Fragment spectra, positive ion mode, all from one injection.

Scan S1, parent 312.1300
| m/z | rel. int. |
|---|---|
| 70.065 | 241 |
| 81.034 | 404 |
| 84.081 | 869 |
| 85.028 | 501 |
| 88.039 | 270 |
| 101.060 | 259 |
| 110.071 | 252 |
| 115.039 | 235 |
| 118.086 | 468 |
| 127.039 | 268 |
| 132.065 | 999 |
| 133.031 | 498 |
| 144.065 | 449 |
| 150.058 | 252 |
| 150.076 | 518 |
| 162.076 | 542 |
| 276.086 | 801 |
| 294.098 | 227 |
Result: Tentative composition C11H22NO9+. This scan alone may not settle the call. Estimated probability 0.69. RT 0.3 min.
Assigned peaks: m/z 70.065 C4H8N+ | m/z 81.034 C5H5O+ | m/z 84.081 C5H10N+ | m/z 85.028 C4H5O2+ | m/z 88.039 C3H6NO2+ | m/z 101.060 C5H9O2+ | m/z 115.039 C5H7O3+ | m/z 118.086 C5H12NO2+ | m/z 127.039 C6H7O3+ | m/z 132.065 C5H10NO3+ | m/z 144.065 C6H10NO3+ | m/z 150.076 C5H12NO4+ | m/z 162.076 C6H12NO4+

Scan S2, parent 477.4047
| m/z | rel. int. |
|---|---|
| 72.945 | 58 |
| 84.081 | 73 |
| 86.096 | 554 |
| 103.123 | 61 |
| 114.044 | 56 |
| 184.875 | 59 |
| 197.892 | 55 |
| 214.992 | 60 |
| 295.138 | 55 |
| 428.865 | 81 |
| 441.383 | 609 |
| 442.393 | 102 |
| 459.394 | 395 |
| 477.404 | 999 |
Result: C29H53N2O3+; most likely C29H52N2O3 as [M+H]+. No structure assigned. Estimated probability 0.90. RT 4.7 min.
Assigned peaks: m/z 84.081 C5H10N+ | m/z 86.096 C5H12N+ | m/z 103.123 C5H15N2+ | m/z 441.383 C29H49N2O+ (loss of 2 H2O) | m/z 459.394 C29H51N2O2+ (loss of H2O) | m/z 477.404 C29H53N2O3+ (precursor)
Candidates for C29H52N2O3 [M+H]+, with the chance of each: CC(CCC(=O)NCCCCCN)C1CCC2C3CC(O)C4CC(O)CCC4(C)C3CCC12C (in silico) 10% | CC(CCC(=O)NCCCN(C)C)C1CCC2C3CCC4CC(O)CCC4(C)C3CC(O)C12C 5% | not listed 85%

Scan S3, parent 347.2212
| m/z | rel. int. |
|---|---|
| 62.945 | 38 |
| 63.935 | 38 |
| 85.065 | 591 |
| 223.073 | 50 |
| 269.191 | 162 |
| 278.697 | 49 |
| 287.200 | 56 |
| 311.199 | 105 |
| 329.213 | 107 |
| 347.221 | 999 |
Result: C21H31O4+; most likely C21H30O4 as [M+H]+. No structure assigned. This scan alone may not settle the call. Estimated probability 0.86. RT 5.2 min.
Assigned peaks: m/z 85.065 C5H9O+ | m/z 269.191 C19H25O+ (loss of C2H6O3) | m/z 287.200 C19H27O2+ (loss of C2H4O2) | m/z 347.221 C21H31O4+ (precursor)

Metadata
Sample origin: Rattus
Acquired on: Q Exactive
Study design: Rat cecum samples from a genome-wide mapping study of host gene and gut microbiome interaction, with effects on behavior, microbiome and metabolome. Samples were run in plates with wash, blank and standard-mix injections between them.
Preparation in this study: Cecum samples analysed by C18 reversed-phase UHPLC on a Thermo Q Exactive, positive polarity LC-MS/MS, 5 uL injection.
Material: cecum
Method: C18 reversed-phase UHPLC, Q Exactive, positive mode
Data set: SEED - Rat Cecum
